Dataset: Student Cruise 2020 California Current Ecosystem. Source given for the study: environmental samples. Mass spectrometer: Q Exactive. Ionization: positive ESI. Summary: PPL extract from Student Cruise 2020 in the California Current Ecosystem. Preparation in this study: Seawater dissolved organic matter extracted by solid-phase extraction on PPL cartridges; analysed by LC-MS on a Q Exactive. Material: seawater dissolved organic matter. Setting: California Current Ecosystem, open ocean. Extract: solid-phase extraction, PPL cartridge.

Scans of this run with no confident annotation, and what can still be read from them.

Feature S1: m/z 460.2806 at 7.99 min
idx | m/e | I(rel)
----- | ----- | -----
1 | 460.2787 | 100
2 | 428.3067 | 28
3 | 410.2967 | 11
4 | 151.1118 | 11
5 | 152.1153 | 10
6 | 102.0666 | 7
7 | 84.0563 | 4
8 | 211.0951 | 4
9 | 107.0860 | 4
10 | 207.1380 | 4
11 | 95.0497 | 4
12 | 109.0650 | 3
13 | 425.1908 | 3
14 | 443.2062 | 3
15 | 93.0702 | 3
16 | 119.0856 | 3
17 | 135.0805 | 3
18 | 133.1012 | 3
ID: Low-mass fragments fit 135.0805 C9H11O+, 119.0856 C9H11+, 109.0650 C7H9O+, 107.0860 C8H11+, 102.0666 C3H8N3O+, 95.0497 C6H7O+, 93.0702 C7H9+, 84.0563 C3H6N3+. No confident formula. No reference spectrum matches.

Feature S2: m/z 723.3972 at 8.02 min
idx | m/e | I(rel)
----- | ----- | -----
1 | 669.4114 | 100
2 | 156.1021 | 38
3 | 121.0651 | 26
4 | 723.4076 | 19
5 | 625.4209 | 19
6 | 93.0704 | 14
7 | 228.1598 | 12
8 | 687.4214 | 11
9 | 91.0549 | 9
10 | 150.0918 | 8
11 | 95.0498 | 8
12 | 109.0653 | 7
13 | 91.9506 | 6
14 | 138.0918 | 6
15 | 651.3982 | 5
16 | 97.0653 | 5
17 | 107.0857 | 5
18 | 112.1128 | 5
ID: Neutral losses: HCl to 687.4214, H3PO4 to 625.4209. Low-mass fragments fit 156.1021 C8H14NO2+, 150.0918 C9H12NO+, 138.0918 C8H12NO+, 121.0651 C8H9O+, 112.1128 C7H14N+, 109.0653 C7H9O+, 107.0857 C8H11+, 97.0653 C6H9O+, 95.0498 C6H7O+, 93.0704 C7H9+, 91.0549 C7H7+. No confident formula. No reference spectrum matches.

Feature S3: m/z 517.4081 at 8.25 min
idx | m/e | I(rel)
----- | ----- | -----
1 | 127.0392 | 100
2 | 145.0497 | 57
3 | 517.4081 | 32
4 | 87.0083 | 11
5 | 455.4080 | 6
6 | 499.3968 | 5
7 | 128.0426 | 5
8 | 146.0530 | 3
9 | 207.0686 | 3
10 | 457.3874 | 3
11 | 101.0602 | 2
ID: Low-mass fragments fit 127.0392 C6H7O3+, 87.0083 C3H3O3+. No confident formula. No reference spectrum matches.

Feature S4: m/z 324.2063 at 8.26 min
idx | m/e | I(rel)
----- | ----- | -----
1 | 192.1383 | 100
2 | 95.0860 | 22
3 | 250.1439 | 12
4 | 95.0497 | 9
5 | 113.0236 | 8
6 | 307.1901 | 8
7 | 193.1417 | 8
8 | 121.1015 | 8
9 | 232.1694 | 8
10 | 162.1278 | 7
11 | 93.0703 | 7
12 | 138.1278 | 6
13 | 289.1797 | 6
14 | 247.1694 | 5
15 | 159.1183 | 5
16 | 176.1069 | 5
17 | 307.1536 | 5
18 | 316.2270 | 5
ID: Low-mass fragments fit 162.1278 C11H16N+, 138.1278 C9H16N+, 121.1015 C9H13+, 113.0236 C5H5O3+, 95.0860 C7H11+, 95.0497 C6H7O+, 93.0703 C7H9+. Ranked ion formulas (unconfirmed): C20H26N3O+ (score 0.10, explains 54%). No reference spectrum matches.

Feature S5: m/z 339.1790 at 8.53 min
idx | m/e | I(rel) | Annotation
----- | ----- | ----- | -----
1 | 339.1808 | 100 | precursor
2 | 119.0859 | 34 | C9H11+
3 | 95.0860 | 31 | C7H11+
4 | 107.0861 | 31 | C8H11+
5 | 159.1166 | 31 | C12H15+
6 | 261.1488 | 31 | C16H21O3+
7 | 133.1012 | 30 | 
8 | 303.1960 | 30 | 
9 | 109.0651 | 29 | C7H9O+
10 | 93.0704 | 27 | C7H9+
11 | 121.1012 | 27 | C9H13+
12 | 145.1020 | 27 | C11H13+
13 | 139.0755 | 27 | C8H11O2+
14 | 243.1377 | 26 | 
15 | 307.1535 | 25 | 
16 | 285.1849 | 24 | 
17 | 173.1324 | 23 | C13H17+
18 | 201.1284 | 23 | C14H17O+
ID: Ion formula probably C18H27O6+. Estimated probability 0.75.

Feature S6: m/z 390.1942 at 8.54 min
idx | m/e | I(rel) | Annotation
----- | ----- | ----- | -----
1 | 126.0222 | 100 | C2H8NO3S+
2 | 205.1588 | 37 | C14H21O+
3 | 163.1482 | 35 | C12H19+
4 | 121.1015 | 33 | C9H13+
5 | 93.0705 | 26 | C7H9+
6 | 95.0861 | 25 | C7H11+
7 | 107.0859 | 24 | C8H11+
8 | 81.0705 | 20 | C6H9+
9 | 187.1483 | 17 | C14H19+
10 | 79.0549 | 15 | C6H7+
11 | 177.1640 | 12 | C13H21+
12 | 330.1739 | 11 | C16H28NO4S+
13 | 145.1014 | 10 | C11H13+
14 | 135.1170 | 10 | C10H15+
15 | 109.1016 | 10 | C8H13+
16 | 131.0858 | 9 | C10H11+
17 | 105.0702 | 8 | C8H9+
18 | 149.0961 | 8 | C10H13O+
ID: C18H32NO6S+; most likely C18H31NO6S as [M+H]+. No structure assigned. Estimated probability 0.82.

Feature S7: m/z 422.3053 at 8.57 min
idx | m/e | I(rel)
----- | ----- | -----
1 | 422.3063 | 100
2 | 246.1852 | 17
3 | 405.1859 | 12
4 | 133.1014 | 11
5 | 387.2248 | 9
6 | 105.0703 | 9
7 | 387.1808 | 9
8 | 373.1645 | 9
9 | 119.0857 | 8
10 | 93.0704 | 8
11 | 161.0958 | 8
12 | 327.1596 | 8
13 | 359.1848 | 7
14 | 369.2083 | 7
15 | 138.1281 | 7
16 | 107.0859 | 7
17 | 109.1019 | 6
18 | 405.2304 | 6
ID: Low-mass fragments fit 138.1281 C9H16N+, 119.0857 C9H11+, 109.1019 C8H13+, 107.0859 C8H11+, 105.0703 C8H9+, 93.0704 C7H9+. No confident formula. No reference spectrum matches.

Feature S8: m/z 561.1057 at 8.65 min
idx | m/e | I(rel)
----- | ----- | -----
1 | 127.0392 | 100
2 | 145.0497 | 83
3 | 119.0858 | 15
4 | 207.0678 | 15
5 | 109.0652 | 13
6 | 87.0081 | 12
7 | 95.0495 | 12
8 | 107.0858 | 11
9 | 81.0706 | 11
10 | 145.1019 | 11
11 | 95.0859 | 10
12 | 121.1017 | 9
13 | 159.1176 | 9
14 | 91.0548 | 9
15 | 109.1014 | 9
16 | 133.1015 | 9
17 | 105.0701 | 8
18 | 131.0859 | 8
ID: Low-mass fragments fit 159.1176 C12H15+, 145.1019 C11H13+, 131.0859 C10H11+, 127.0392 C6H7O3+, 121.1017 C9H13+, 119.0858 C9H11+, 109.1014 C8H13+, 109.0652 C7H9O+, 107.0858 C8H11+, 105.0701 C8H9+, 95.0859 C7H11+, 95.0495 C6H7O+, 91.0548 C7H7+, 87.0081 C3H3O3+, 81.0706 C6H9+. No confident formula. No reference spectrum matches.
